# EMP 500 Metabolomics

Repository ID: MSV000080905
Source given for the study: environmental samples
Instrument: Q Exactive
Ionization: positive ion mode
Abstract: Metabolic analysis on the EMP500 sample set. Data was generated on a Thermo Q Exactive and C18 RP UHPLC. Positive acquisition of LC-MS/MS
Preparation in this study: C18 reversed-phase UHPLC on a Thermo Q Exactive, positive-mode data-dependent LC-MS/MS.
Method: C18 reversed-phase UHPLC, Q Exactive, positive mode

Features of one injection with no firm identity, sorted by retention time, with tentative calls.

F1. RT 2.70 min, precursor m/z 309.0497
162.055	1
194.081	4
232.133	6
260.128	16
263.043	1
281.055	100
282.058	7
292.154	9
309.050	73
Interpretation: Precursor loses CO to 281.055. Candidate ion formulas, none certain: C16H9N2O5+ (42% of fragment height). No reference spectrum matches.

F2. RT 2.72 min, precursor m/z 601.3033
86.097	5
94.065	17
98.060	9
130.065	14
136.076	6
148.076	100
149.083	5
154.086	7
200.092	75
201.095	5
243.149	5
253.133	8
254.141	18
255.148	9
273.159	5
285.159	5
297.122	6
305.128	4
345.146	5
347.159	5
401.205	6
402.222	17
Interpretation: Small ions: 154.086 C8H12NO2+, 136.076 C8H10NO+, 130.065 C9H8N+, 98.060 C5H8NO+, 94.065 C6H8N+. No confident formula. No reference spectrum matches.

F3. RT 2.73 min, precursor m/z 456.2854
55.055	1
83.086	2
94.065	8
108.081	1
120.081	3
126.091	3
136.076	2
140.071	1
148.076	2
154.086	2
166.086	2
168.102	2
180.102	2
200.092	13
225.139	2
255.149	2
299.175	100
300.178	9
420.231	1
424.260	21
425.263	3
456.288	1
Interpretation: Precursor loses CH4O to 424.260. Small ions: 94.065 C6H8N+. Candidate ion formulas, none certain: C26H38N3O4+ (87% of fragment height). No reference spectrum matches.

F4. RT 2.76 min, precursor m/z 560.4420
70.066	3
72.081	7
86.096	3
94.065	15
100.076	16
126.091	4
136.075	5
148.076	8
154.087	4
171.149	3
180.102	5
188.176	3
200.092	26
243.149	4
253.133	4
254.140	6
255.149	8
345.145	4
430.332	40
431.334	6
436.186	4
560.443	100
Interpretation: Candidate ion formulas, none certain: C33H58N3O4+ (88% of fragment height). Top candidate: [M+H]+ of C33H57N3O4. Assuming C33H58N3O4+: assigned ions: 430.332 C27H44NO3+, 255.149 C16H19N2O+, 253.133 C16H17N2O+, 243.149 C15H19N2O+, 200.092 C9H14NO4+, 188.176 C9H22N3O+, 180.102 C10H14NO2+, 171.149 C9H19N2O+, 154.087 C8H12NO2+, 148.076 C9H10NO+, 136.075 C8H10NO+, 126.091 C7H12NO+, 100.076 C5H10NO+, 94.065 C6H8N+, 86.096 C5H12N+, 72.081 C4H10N+, 70.066 C4H8N+. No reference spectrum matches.

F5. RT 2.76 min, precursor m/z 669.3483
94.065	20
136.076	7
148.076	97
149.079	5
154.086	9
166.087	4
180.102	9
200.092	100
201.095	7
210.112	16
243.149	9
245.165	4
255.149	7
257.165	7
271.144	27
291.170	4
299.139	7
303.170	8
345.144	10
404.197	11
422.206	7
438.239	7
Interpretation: Small ions: 154.086 C8H12NO2+, 136.076 C8H10NO+, 94.065 C6H8N+. No confident formula. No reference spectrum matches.

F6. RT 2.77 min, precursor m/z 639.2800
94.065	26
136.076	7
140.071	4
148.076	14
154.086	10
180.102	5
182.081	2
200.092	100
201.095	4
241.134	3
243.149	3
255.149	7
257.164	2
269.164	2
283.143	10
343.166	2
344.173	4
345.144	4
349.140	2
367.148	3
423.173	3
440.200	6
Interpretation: Best ion formula, uncertain: C33H44NaO11+. This ion alone may not settle the call. Some main peaks are unassigned, so the spectrum may be mixed.

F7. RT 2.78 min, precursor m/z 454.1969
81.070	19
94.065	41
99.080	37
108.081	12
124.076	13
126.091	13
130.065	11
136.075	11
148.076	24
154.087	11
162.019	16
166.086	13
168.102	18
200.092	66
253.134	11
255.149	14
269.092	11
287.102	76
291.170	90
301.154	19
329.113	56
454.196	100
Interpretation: C24H28N3O6+; most likely C24H27N3O6 as [M+H]+. No structure assigned.
Possible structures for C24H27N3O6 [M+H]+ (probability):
  COC(=O)CC1CCC2C(COc3ccc(NC(=O)Nc4ccccc4)cc3C(=O)N2C)O1 (in silico) 0.12
  CC(NC(=O)CC1C=CC(NC(=O)Nc2ccc3c(c2)OCO3)C(CO)O1)c1ccccc1 0.10
  something else 0.78
Peaks:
  454.196 C24H28N3O6+ precursor
  329.113 C17H17N2O5+
  301.154 C17H21N2O3+
  291.170 C16H23N2O3+
  287.102 C15H15N2O4+
  269.092 C15H13N2O3+
  255.149 C16H19N2O+
  253.134 C16H17N2O+
  200.092 C9H14NO4+
  168.102 C9H14NO2+
  166.086 C9H12NO2+
  154.087 C8H12NO2+
  148.076 C9H10NO+
  136.075 C8H10NO+
  130.065 C9H8N+
  126.091 C7H12NO+
  124.076 C7H10NO+
  108.081 C7H10N+
  99.080 C6H11O+
  94.065 C6H8N+
  81.070 C6H9+

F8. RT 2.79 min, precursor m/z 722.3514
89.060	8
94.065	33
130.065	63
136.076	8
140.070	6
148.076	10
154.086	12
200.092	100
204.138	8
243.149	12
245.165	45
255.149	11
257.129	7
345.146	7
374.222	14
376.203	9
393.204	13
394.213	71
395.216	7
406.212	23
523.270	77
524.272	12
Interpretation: Small ions: 154.086 C8H12NO2+, 136.076 C8H10NO+, 130.065 C9H8N+, 94.065 C6H8N+, 89.060 C4H9O2+. No confident formula. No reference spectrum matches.
